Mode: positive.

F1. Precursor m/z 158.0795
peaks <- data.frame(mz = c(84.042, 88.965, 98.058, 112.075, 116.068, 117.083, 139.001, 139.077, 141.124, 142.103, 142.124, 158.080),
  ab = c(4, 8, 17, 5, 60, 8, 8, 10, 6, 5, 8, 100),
  ann = c("C4H6NO+", NA, "C5H8NO+", "C6H10NO+", "C5H10NO2+", NA, NA, NA, NA, NA, NA, "precursor"))
Annotation: Tentative composition C7H12NO3+. Confidence 0.51. It comes off at 0.4 min.
Ranked candidates for C7H11NO3 [M+H]+: 1-acetylpyrrolidine-3-carboxylic acid, CC(=O)N1CCC(C(=O)O)C1: 0.20 | something else: 0.80

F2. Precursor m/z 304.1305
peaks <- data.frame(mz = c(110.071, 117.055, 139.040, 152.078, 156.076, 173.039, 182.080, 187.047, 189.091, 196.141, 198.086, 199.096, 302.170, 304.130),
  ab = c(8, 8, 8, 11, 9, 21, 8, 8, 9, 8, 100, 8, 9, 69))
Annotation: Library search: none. Candidate ion formulas, none certain: C15H18N3O4+, score 0.17. It comes off at 0.7 min.

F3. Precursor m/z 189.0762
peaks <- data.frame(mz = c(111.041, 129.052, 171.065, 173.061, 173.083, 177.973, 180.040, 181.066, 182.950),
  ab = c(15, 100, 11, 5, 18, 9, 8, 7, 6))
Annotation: Tentative composition C8H13O5+. Some main peaks are unassigned, so the spectrum may be mixed. It comes off at 1.6 min.

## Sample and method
Species: Homo sapiens
Acquired on: maXis
Study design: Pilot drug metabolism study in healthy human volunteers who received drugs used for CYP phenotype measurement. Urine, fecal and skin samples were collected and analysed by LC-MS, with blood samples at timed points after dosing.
Clinical group: healthy
Material: urine
Dataset: DrugMetabolism
Keywords: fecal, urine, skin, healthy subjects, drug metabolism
